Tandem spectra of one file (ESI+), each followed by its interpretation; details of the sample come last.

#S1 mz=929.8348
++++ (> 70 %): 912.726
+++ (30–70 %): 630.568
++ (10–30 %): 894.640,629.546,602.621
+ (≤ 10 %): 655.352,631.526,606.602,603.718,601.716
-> Best ion formula, uncertain: C59H110NO6+. The selected precursor is its M+1 isotope peak. Observed at 29.6 min.

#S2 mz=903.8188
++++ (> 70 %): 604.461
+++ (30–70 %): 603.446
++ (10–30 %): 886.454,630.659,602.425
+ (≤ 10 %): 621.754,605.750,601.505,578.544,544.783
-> Best ion formula, uncertain: C57H108NO6+. The selected precursor is its M+1 isotope peak. Observed at 29.7 min.

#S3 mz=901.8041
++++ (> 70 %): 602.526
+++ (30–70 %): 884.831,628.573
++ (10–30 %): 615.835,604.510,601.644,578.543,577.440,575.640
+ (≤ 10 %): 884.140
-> Best ion formula, uncertain: C57H106NO6+. Observed at 29.1 min.

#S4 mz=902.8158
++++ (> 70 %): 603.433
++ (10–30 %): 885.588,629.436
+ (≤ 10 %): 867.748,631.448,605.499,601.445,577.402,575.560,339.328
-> Best ion formula, uncertain: C57H108NO6+. Much of the strong signal is not assigned to this ion. Observed at 29.7 min.

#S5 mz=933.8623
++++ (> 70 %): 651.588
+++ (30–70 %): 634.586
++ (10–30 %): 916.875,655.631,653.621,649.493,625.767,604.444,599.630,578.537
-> Best ion formula, uncertain: C59H114NO6+. The selected precursor is its M+1 isotope peak. Observed at 29.9 min.

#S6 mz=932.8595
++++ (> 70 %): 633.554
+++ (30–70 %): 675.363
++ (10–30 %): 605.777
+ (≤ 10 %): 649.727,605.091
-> Best ion formula, uncertain: C59H114NO6+. This scan alone may not settle the call. Much of the strong signal is not assigned to this ion. Observed at 29.3 min.

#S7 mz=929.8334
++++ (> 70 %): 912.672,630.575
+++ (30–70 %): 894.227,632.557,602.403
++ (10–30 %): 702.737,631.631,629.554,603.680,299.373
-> Best ion formula, uncertain: C59H110NO6+. The selected precursor is its M+1 isotope peak. Observed at 29.2 min.

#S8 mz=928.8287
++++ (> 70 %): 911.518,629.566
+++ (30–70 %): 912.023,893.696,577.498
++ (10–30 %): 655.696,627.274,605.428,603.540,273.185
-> Best ion formula, uncertain: C59H110NO6+. Much of the strong signal is not assigned to this ion. Observed at 29.3 min.

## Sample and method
Organism or sample type: Mus musculus
Acquired on: LTQ-FT Thermo Scientific
Genotype: wild type
Material: hepatocyte lipid droplets
Treatment: fed high-fat diet
Method: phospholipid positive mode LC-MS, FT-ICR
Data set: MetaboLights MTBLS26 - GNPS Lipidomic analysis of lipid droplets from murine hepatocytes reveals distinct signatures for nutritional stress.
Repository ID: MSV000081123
